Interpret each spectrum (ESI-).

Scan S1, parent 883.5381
459.1841 4
518.1967 100 C33H28NO5-
519.2009 11
532.2112 13 C34H30NO5-
533.2203 96 C32H29N4O4-
534.2241 14
883.5360 8 C55H71N4O6- precursor
Identity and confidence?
Best ion formula, uncertain: C55H71N4O6-. Likely class: Tetrapyrroles and derivatives. Confidence 0.50. tR 804 s. Collision energy 30.
Candidates for C55H72N4O6 [M-H]-, with the chance of each: Pheophytin-b, C=Cc1c(C)c2cc3nc(c4c5[nH]c(cc6nc(cc1[nH]2)C(C=O)=C6CC)c(C)c5C(=O)C4C(=O)OC)C(CCC(=O)OCC=C(C)CCCC(C)CCCC(C)CCCC(C)C)C3C 0.30; C=CC1=C(C=O)c2cc3[nH]c(c4c5[nH]c(cc6nc(cc1n2)C(C)=C6CC)c(C)c5C(O)=C4C(=O)OC)C(CCC(=O)OCC=C(C)CCCC(C)CCCC(C)CCCC(C)C)C3C 0.04; CC=C1C2=CC3=NC4=C(C5=NC(=CC6=NC(=CC(=N2)C1C)C(C(C)=O)=C6C)C(C)C5CCC(=O)OCC=C(C)CCCC(C)CCCC(C)CCCC(C)C)C(C(=O)OC)C(=O)C4=C3C 0.04; not listed 0.62

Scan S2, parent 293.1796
96.9585 21 HO4S- (C14H28 lost)
293.1797 100 C14H29O4S- precursor
Which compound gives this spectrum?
Tentatively Myristyl sulfate, CCCCCCCCCCCCCCOS(=O)(=O)O or a related isomer (C14H30O4S, [M-H]-). Likely class: Organic sulfuric acids and derivatives. Confidence 0.50. tR 805 s. Collision energy 30.
Candidates for C14H30O4S [M-H]-, with the chance of each: Myristyl sulfate, CCCCCCCCCCCCCCOS(=O)(=O)O 0.50; sodium-tetradecyl-sulfate, CCCCC(CC)CCC(CC(C)C)OS(=O)(=O)O 0.11; not listed 0.39

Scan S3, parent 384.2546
72.0440 5 C3H6NO-
74.0232 100 C2H4NO2-
What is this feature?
Likely the lipid FA 22:6 amide of glycine (C24H35NO3, [M-H]-). Confidence 0.78. tR 805 s. Collision energy 30.

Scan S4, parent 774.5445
78.9576 38 O3P-
140.0107 33 C2H7NO4P-
255.2334 43 C16H31O2-
279.2332 71 C18H31O2-
281.2495 32
283.2411 88 C21H31-
307.2647 89 C20H35O2-
327.2332 100 C22H31O2-
446.3075 32
464.3151 82
Annotation?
Best ion formula, uncertain: C45H77NO7P-. Confidence 0.85. tR 805 s. Collision energy 30.

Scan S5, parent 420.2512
80.9637 13
374.2453 100 C21H32N3O3- (CH2O2 lost)
375.2484 13
Annotation?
Best ion formula, uncertain: C22H34N3O5-. Confidence 0.56. tR 806 s. Collision energy 30.

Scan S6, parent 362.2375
74.0231 5 C2H4NO2-
79.9553 1
96.9582 1 HO4S-
106.9788 1 C2H3O3S-
362.2377 100 C18H36NO4S- precursor
Annotation?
[M-H]- of C18H37NO4S; probably Tau-C16:0, CCCCCCCCCCCCCCCC(=O)NCCS(=O)(=O)O or a near isomer. Likely class: Fatty Acyls. This scan alone may not settle the call. Confidence 0.74. tR 806 s. Collision energy 30.
Candidates for C18H37NO4S [M-H]-, with the chance of each: Tau-C16:0, CCCCCCCCCCCCCCCC(=O)NCCS(=O)(=O)O 0.74; not listed 0.26

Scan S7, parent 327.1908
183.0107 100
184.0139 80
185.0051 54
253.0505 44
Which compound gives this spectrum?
Best ion formula, uncertain: C18H29O3S-. What was isolated is the M+2 isotope of that ion. The spectrum may be mixed. tR 806 s. Collision energy 30.

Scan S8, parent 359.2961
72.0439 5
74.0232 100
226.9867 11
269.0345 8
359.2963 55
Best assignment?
By mass alone: 74.0232 C2H4NO2-, 72.0439 C3H6NO-. No formula scored well. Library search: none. tR 806 s. Collision energy 30.

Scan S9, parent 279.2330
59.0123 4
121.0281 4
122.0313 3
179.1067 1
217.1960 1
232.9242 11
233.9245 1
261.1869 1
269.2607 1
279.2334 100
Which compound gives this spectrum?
Ion formula C18H31O2-; adduct and structure open. Possibly formed in the source. tR 807 s. Collision energy 30.

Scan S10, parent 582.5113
78.9575 37
152.9948 47
236.9260 35
237.2221 50 C16H29O-
241.0116 33
255.2330 48 C16H31O2-
280.2650 100 C18H34NO-
297.2801 34 C19H37O2-
403.2623 44
536.5059 64 C34H66NO3- (CH2O2 lost)
What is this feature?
Best ion formula, uncertain: C35H68NO5-. Confidence 0.84. tR 807 s. Collision energy 30.

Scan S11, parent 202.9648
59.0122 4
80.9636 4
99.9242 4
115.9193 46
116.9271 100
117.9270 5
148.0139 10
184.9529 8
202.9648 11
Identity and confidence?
Likely inorganic or metal-containing ion. Confidence 0.80. tR 807 s. Collision energy 30.

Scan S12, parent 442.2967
107.0486 9 C7H7O-
115.9189 4
163.0393 7 C9H7O3-
180.0658 100 C9H10NO3-
181.0692 4
398.3073 23 C26H40NO2- (CO2 lost)
442.3002 26
Annotation?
Tentatively the lipid FA 18:2 amide of tyrosine (C27H41NO4, [M-H]-). Confidence 0.70. tR 808 s. Collision energy 30.

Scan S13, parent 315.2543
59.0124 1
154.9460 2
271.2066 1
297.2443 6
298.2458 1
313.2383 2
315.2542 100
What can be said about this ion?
Best ion formula, uncertain: C18H35O4-. The call may need more than this one scan. tR 808 s. Collision energy 30.

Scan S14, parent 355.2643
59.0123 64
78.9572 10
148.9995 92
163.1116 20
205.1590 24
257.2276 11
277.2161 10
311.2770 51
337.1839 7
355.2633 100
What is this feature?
Precursor loses C6H6 to 277.2161. By mass alone: 59.0123 C2H3O2-. No formula scored well. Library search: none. tR 808 s. Collision energy 30.

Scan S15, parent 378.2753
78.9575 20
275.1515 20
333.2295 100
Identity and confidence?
Formula candidates: C21H36N3O3- (61% of fragment height). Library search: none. tR 809 s. Collision energy 30.

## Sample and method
Organism or sample type: Mus musculus
Acquired on: Thermo Q Exactive Orbitrap
Preparation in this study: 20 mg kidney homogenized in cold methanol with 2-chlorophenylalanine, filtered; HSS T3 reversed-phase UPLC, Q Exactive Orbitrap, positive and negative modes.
Method: negative mode
Material: kidney
Treatment: unilateral ischemia-reperfusion (UIR)
Strain: C57BL/6
Time: day 21 after surgery
Title: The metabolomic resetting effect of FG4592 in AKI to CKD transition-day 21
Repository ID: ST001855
